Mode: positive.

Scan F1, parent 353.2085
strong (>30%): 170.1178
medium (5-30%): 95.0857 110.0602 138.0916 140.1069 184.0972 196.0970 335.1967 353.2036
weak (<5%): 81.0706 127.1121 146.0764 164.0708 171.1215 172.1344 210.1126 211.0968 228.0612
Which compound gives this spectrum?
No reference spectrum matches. No confident formula. Small ions: 170.1178 C9H16NO2+, 140.1069 C8H14NO+, 138.0916 C8H12NO+, 110.0602 C6H8NO+, 95.0857 C7H11+. tR 3.3 min.

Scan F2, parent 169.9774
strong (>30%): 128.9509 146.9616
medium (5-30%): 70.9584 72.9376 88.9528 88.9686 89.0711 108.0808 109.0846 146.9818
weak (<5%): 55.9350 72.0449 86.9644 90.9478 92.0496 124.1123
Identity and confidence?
Reads as inorganic or metal-containing ion. Estimated probability 0.80. tR 3.3 min.

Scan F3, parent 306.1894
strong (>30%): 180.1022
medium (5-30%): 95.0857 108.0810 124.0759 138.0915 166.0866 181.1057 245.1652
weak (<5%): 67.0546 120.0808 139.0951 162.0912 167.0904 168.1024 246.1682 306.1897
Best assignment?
Tentative composition C17H25N2O3+. What was isolated is the M+1 isotope of that ion. Estimated probability 0.73. tR 3.4 min.

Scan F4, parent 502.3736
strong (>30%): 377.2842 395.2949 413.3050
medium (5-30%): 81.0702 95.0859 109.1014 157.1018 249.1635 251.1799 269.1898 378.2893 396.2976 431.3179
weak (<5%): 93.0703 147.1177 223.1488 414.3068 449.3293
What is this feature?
Likely formula C27H48O7 ([M+NH4]+, ion C27H52NO7+). Much of the strong signal is not assigned to this ion. tR 3.4 min.

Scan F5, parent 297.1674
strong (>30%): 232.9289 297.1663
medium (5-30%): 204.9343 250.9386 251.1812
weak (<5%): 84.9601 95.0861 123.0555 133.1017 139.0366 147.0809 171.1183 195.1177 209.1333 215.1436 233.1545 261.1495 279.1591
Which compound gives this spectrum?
Reads as inorganic or metal-containing ion. A better scan would help confirm this. Estimated probability 0.78. tR 3.4 min.

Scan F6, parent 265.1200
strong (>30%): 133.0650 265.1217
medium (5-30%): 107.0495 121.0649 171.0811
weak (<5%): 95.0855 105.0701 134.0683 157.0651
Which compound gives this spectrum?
Tentative composition C18H17O2+. Estimated probability 0.80. tR 3.4 min.
Assigned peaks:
m/z 107.0495 C7H7O+ (C11H10O lost)
m/z 121.0649 C8H9O+ (C10H8O lost)
m/z 133.0650 C9H9O+ (C9H8O lost)
m/z 171.0811 C12H11O+ (C6H6O lost)
m/z 265.1217 precursor

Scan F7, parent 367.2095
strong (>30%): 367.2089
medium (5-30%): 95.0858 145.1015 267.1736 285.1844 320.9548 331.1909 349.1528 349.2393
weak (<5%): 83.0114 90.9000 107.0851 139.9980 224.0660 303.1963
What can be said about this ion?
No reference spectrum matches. No confident formula. Small ions: 145.1015 C11H13+, 107.0851 C8H11+, 95.0858 C7H11+. tR 3.4 min.

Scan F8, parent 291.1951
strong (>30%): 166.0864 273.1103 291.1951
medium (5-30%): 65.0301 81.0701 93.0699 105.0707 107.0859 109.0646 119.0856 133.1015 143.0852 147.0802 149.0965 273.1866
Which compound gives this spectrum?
Ion formula C18H27O3+; adduct and structure open. Estimated probability 0.98. tR 3.4 min.
Assigned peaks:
m/z 81.0701 C6H9+
m/z 93.0699 C7H9+ (C11H18O3 lost)
m/z 105.0707 C8H9+ (C10H18O3 lost)
m/z 107.0859 C8H11+ (C10H16O3 lost)
m/z 109.0646 C7H9O+ (C11H18O2 lost)
m/z 119.0856 C9H11+ (C9H16O3 lost)
m/z 133.1015 C10H13+ (C8H14O3 lost)
m/z 143.0852 C11H11+ (C7H16O3 lost)
m/z 147.0802 C10H11O+ (C8H16O2 lost)
m/z 149.0965 C10H13O+ (C8H14O2 lost)
m/z 291.1951 precursor

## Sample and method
Source: Rattus norvegicus
Acquired on: Q Exactive
Preparation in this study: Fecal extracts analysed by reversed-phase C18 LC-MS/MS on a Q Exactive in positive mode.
Sample metadata: treatment: prebiotic diet; material: feces; setting: normal light-dark cycle
Data set: ONR Primary - Rat - fecal
Repository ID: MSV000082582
